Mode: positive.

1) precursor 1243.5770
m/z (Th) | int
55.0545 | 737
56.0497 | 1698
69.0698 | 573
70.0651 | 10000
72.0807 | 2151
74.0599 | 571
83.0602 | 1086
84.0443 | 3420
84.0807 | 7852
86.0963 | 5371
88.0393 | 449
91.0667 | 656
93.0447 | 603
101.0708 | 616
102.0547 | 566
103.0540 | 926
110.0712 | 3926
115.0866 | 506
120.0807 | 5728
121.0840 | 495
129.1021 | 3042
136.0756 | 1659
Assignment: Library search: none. No formula scored well. Low-mass fragments fit 136.0756 C8H10NO+, 129.1021 C6H13N2O+, 120.0807 C8H10N+, 115.0866 C5H11N2O+, 110.0712 C5H8N3+, 103.0540 C8H7+, 102.0547 C4H8NO2+, 101.0708 C4H9N2O+, 93.0447 C5H5N2+, 86.0963 C5H12N+, 84.0807 C5H10N+, 84.0443 C4H6NO+, 83.0602 C4H7N2+, 74.0599 C3H8NO+, 72.0807 C4H10N+, 70.0651 C4H8N+, 69.0698 C5H9+, 56.0497 C3H6N+, 55.0545 C4H7+. Commonly read as 136.0756 (tyrosine immonium), 120.0807 (phenylalanine immonium), 110.0712 (histidine immonium), though other structures fit. Retention time: 294 s.

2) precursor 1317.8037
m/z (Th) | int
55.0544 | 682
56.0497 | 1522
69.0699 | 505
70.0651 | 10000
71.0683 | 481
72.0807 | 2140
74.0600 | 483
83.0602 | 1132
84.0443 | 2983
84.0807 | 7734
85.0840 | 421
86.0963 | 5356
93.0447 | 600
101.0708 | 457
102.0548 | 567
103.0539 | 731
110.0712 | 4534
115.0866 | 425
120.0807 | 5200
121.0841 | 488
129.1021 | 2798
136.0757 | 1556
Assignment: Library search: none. No formula scored well. Low-mass fragments fit 136.0757 C8H10NO+, 129.1021 C6H13N2O+, 120.0807 C8H10N+, 110.0712 C5H8N3+, 103.0539 C8H7+, 102.0548 C4H8NO2+, 93.0447 C5H5N2+, 86.0963 C5H12N+, 84.0807 C5H10N+, 84.0443 C4H6NO+, 83.0602 C4H7N2+, 72.0807 C4H10N+, 70.0651 C4H8N+, 69.0699 C5H9+, 56.0497 C3H6N+, 55.0544 C4H7+. Commonly read as 136.0757 (tyrosine immonium), 120.0807 (phenylalanine immonium), 110.0712 (histidine immonium), though other structures fit. Retention time: 294 s.

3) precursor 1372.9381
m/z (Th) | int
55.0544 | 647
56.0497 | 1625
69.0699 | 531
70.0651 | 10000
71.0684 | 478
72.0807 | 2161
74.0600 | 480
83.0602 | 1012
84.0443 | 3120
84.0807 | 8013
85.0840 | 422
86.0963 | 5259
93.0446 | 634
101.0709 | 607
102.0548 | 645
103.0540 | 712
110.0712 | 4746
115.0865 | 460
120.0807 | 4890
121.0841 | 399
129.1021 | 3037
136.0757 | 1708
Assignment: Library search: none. No formula scored well. Low-mass fragments fit 136.0757 C8H10NO+, 129.1021 C6H13N2O+, 120.0807 C8H10N+, 110.0712 C5H8N3+, 103.0540 C8H7+, 102.0548 C4H8NO2+, 101.0709 C4H9N2O+, 93.0446 C5H5N2+, 86.0963 C5H12N+, 84.0807 C5H10N+, 84.0443 C4H6NO+, 83.0602 C4H7N2+, 72.0807 C4H10N+, 70.0651 C4H8N+, 69.0699 C5H9+, 56.0497 C3H6N+, 55.0544 C4H7+. Commonly read as 136.0757 (tyrosine immonium), 120.0807 (phenylalanine immonium), 110.0712 (histidine immonium), though other structures fit. Retention time: 294 s.

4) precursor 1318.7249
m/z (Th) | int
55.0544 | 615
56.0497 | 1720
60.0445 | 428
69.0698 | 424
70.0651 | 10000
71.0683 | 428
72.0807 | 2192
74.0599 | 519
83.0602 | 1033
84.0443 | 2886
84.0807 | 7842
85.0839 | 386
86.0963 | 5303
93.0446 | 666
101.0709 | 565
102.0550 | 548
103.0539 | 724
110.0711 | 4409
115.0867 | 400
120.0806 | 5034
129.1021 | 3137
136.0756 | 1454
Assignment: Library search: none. No formula scored well. Low-mass fragments fit 136.0756 C8H10NO+, 129.1021 C6H13N2O+, 120.0806 C8H10N+, 110.0711 C5H8N3+, 103.0539 C8H7+, 102.0550 C4H8NO2+, 101.0709 C4H9N2O+, 93.0446 C5H5N2+, 86.0963 C5H12N+, 84.0807 C5H10N+, 84.0443 C4H6NO+, 83.0602 C4H7N2+, 74.0599 C3H8NO+, 72.0807 C4H10N+, 70.0651 C4H8N+, 56.0497 C3H6N+, 55.0544 C4H7+. Commonly read as 120.0806 (phenylalanine immonium), 110.0711 (histidine immonium), 86.0963 (leucine or isoleucine immonium), though other structures fit. Retention time: 294 s.

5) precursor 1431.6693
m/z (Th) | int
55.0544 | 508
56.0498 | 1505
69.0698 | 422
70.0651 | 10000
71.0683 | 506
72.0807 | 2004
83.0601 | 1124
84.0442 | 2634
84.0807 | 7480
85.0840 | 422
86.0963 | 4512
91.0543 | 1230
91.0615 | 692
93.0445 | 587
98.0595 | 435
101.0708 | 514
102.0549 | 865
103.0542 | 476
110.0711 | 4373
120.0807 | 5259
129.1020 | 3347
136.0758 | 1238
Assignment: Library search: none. No formula scored well. Low-mass fragments fit 136.0758 C8H10NO+, 129.1020 C6H13N2O+, 120.0807 C8H10N+, 110.0711 C5H8N3+, 102.0549 C4H8NO2+, 101.0708 C4H9N2O+, 93.0445 C5H5N2+, 91.0543 C7H7+, 86.0963 C5H12N+, 84.0807 C5H10N+, 84.0442 C4H6NO+, 83.0601 C4H7N2+, 72.0807 C4H10N+, 70.0651 C4H8N+, 56.0498 C3H6N+, 55.0544 C4H7+. Commonly read as 120.0807 (phenylalanine immonium), 110.0711 (histidine immonium), 86.0963 (leucine or isoleucine immonium), though other structures fit. Retention time: 295 s.

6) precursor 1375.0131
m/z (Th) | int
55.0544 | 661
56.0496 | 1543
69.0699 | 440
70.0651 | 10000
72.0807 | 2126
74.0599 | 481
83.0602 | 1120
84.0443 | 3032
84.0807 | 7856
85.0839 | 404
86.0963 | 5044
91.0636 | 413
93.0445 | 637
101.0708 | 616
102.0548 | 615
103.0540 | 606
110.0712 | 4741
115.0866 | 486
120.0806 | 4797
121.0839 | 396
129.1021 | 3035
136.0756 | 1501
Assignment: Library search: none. No formula scored well. Low-mass fragments fit 136.0756 C8H10NO+, 129.1021 C6H13N2O+, 120.0806 C8H10N+, 110.0712 C5H8N3+, 103.0540 C8H7+, 102.0548 C4H8NO2+, 101.0708 C4H9N2O+, 93.0445 C5H5N2+, 86.0963 C5H12N+, 84.0807 C5H10N+, 84.0443 C4H6NO+, 83.0602 C4H7N2+, 72.0807 C4H10N+, 70.0651 C4H8N+, 56.0496 C3H6N+, 55.0544 C4H7+. Commonly read as 136.0756 (tyrosine immonium), 120.0806 (phenylalanine immonium), 110.0712 (histidine immonium), though other structures fit. Retention time: 295 s.

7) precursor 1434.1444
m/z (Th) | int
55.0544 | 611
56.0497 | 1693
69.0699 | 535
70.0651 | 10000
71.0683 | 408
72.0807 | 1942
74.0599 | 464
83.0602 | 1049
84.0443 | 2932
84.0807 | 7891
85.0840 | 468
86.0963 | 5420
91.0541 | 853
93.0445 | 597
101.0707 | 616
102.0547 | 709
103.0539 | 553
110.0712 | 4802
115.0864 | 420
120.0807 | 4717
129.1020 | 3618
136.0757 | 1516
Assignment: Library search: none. No formula scored well. Low-mass fragments fit 136.0757 C8H10NO+, 129.1020 C6H13N2O+, 120.0807 C8H10N+, 110.0712 C5H8N3+, 103.0539 C8H7+, 102.0547 C4H8NO2+, 101.0707 C4H9N2O+, 93.0445 C5H5N2+, 91.0541 C7H7+, 86.0963 C5H12N+, 84.0807 C5H10N+, 84.0443 C4H6NO+, 83.0602 C4H7N2+, 72.0807 C4H10N+, 70.0651 C4H8N+, 69.0699 C5H9+, 56.0497 C3H6N+, 55.0544 C4H7+. Commonly read as 136.0757 (tyrosine immonium), 120.0807 (phenylalanine immonium), 110.0712 (histidine immonium), though other structures fit. Retention time: 295 s.

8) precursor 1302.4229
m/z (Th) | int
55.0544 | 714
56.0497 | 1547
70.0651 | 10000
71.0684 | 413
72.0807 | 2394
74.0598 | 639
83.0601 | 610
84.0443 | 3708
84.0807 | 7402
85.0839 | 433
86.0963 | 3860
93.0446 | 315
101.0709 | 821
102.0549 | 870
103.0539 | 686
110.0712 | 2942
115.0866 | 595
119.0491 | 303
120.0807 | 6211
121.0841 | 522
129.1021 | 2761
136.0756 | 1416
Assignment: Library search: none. No formula scored well. Low-mass fragments fit 136.0756 C8H10NO+, 129.1021 C6H13N2O+, 120.0807 C8H10N+, 115.0866 C5H11N2O+, 110.0712 C5H8N3+, 103.0539 C8H7+, 102.0549 C4H8NO2+, 101.0709 C4H9N2O+, 86.0963 C5H12N+, 84.0807 C5H10N+, 84.0443 C4H6NO+, 83.0601 C4H7N2+, 74.0598 C3H8NO+, 72.0807 C4H10N+, 70.0651 C4H8N+, 56.0497 C3H6N+, 55.0544 C4H7+. Commonly read as 120.0807 (phenylalanine immonium), 110.0712 (histidine immonium), 86.0963 (leucine or isoleucine immonium), though other structures fit. Retention time: 295 s.

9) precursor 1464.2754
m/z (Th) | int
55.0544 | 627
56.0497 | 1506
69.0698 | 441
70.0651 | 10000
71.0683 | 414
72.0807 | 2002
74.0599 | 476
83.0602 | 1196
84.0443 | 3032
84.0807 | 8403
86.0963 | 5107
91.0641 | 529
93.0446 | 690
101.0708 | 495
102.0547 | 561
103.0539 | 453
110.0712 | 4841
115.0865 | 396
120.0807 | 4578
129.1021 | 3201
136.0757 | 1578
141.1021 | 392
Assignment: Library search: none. No formula scored well. Low-mass fragments fit 136.0757 C8H10NO+, 129.1021 C6H13N2O+, 120.0807 C8H10N+, 110.0712 C5H8N3+, 102.0547 C4H8NO2+, 93.0446 C5H5N2+, 86.0963 C5H12N+, 84.0807 C5H10N+, 84.0443 C4H6NO+, 83.0602 C4H7N2+, 72.0807 C4H10N+, 70.0651 C4H8N+, 56.0497 C3H6N+, 55.0544 C4H7+. Commonly read as 136.0757 (tyrosine immonium), 120.0807 (phenylalanine immonium), 110.0712 (histidine immonium), though other structures fit. Retention time: 296 s.

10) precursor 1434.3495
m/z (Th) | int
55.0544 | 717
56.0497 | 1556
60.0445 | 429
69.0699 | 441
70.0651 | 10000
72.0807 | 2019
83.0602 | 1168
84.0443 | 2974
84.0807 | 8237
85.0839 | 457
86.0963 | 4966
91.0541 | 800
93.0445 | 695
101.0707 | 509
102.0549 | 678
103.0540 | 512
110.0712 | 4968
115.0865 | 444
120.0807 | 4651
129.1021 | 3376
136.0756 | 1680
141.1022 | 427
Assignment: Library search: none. No formula scored well. Low-mass fragments fit 136.0756 C8H10NO+, 129.1021 C6H13N2O+, 120.0807 C8H10N+, 110.0712 C5H8N3+, 103.0540 C8H7+, 102.0549 C4H8NO2+, 101.0707 C4H9N2O+, 93.0445 C5H5N2+, 91.0541 C7H7+, 86.0963 C5H12N+, 84.0807 C5H10N+, 84.0443 C4H6NO+, 83.0602 C4H7N2+, 72.0807 C4H10N+, 70.0651 C4H8N+, 56.0497 C3H6N+, 55.0544 C4H7+. Commonly read as 136.0756 (tyrosine immonium), 120.0807 (phenylalanine immonium), 110.0712 (histidine immonium), though other structures fit. Retention time: 296 s.

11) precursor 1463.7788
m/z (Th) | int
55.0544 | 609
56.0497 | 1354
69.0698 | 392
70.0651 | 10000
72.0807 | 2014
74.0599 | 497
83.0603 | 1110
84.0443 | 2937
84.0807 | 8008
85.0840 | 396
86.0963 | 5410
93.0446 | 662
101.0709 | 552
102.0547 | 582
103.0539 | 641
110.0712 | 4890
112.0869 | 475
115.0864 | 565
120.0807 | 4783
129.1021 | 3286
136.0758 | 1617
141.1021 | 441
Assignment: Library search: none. No formula scored well. Low-mass fragments fit 136.0758 C8H10NO+, 129.1021 C6H13N2O+, 120.0807 C8H10N+, 115.0864 C5H11N2O+, 110.0712 C5H8N3+, 103.0539 C8H7+, 102.0547 C4H8NO2+, 101.0709 C4H9N2O+, 93.0446 C5H5N2+, 86.0963 C5H12N+, 84.0807 C5H10N+, 84.0443 C4H6NO+, 83.0603 C4H7N2+, 72.0807 C4H10N+, 70.0651 C4H8N+, 56.0497 C3H6N+, 55.0544 C4H7+. Commonly read as 136.0758 (tyrosine immonium), 120.0807 (phenylalanine immonium), 110.0712 (histidine immonium), though other structures fit. Retention time: 296 s.

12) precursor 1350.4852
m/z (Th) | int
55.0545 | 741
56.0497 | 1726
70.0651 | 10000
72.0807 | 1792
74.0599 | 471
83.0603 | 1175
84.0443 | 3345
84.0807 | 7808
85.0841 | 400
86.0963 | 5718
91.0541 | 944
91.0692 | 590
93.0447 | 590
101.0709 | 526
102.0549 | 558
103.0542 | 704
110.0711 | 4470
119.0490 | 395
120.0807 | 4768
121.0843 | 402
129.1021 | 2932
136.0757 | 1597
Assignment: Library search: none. No formula scored well. Low-mass fragments fit 136.0757 C8H10NO+, 129.1021 C6H13N2O+, 120.0807 C8H10N+, 110.0711 C5H8N3+, 103.0542 C8H7+, 102.0549 C4H8NO2+, 101.0709 C4H9N2O+, 93.0447 C5H5N2+, 91.0541 C7H7+, 86.0963 C5H12N+, 84.0807 C5H10N+, 84.0443 C4H6NO+, 83.0603 C4H7N2+, 72.0807 C4H10N+, 70.0651 C4H8N+, 56.0497 C3H6N+, 55.0545 C4H7+. Commonly read as 136.0757 (tyrosine immonium), 120.0807 (phenylalanine immonium), 110.0711 (histidine immonium), though other structures fit. Retention time: 296 s.

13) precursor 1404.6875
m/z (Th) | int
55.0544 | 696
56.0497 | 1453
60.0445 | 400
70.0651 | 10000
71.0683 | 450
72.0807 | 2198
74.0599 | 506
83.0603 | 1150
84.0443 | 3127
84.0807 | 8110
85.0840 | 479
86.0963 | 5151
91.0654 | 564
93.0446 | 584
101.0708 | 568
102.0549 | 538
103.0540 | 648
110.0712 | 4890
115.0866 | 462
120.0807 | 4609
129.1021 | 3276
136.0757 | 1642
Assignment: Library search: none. No formula scored well. Low-mass fragments fit 136.0757 C8H10NO+, 129.1021 C6H13N2O+, 120.0807 C8H10N+, 110.0712 C5H8N3+, 103.0540 C8H7+, 102.0549 C4H8NO2+, 101.0708 C4H9N2O+, 93.0446 C5H5N2+, 86.0963 C5H12N+, 84.0807 C5H10N+, 84.0443 C4H6NO+, 83.0603 C4H7N2+, 74.0599 C3H8NO+, 72.0807 C4H10N+, 70.0651 C4H8N+, 56.0497 C3H6N+, 55.0544 C4H7+. Commonly read as 136.0757 (tyrosine immonium), 120.0807 (phenylalanine immonium), 110.0712 (histidine immonium), though other structures fit. Retention time: 296 s.

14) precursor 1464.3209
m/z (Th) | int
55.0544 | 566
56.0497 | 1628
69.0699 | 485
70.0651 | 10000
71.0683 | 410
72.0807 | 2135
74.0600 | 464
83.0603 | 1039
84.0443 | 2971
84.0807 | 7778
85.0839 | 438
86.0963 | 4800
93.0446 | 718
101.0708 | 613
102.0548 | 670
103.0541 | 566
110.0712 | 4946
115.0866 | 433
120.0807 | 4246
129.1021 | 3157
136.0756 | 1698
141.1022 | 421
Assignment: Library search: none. No formula scored well. Low-mass fragments fit 136.0756 C8H10NO+, 129.1021 C6H13N2O+, 120.0807 C8H10N+, 110.0712 C5H8N3+, 103.0541 C8H7+, 102.0548 C4H8NO2+, 101.0708 C4H9N2O+, 93.0446 C5H5N2+, 86.0963 C5H12N+, 84.0807 C5H10N+, 84.0443 C4H6NO+, 83.0603 C4H7N2+, 72.0807 C4H10N+, 70.0651 C4H8N+, 56.0497 C3H6N+, 55.0544 C4H7+. Commonly read as 136.0756 (tyrosine immonium), 120.0807 (phenylalanine immonium), 110.0712 (histidine immonium), though other structures fit. Retention time: 297 s.

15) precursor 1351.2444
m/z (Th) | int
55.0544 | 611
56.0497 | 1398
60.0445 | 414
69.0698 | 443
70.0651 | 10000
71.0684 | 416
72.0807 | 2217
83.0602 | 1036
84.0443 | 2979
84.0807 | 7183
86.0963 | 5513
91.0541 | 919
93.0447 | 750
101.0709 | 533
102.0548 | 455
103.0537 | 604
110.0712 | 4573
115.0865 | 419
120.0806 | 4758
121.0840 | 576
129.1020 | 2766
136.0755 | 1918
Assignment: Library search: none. No formula scored well. Low-mass fragments fit 136.0755 C8H10NO+, 129.1020 C6H13N2O+, 120.0806 C8H10N+, 110.0712 C5H8N3+, 103.0537 C8H7+, 101.0709 C4H9N2O+, 93.0447 C5H5N2+, 91.0541 C7H7+, 86.0963 C5H12N+, 84.0807 C5H10N+, 84.0443 C4H6NO+, 83.0602 C4H7N2+, 72.0807 C4H10N+, 70.0651 C4H8N+, 56.0497 C3H6N+, 55.0544 C4H7+. Commonly read as 136.0755 (tyrosine immonium), 120.0806 (phenylalanine immonium), 110.0712 (histidine immonium), though other structures fit. Retention time: 297 s.

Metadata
Sample origin: Mus musculus
Instrument: Q Exactive
Genotype: Baat knockout
Extract: 70% methanol
Material: blood serum
Title: BAAT knockout mouse metabolome
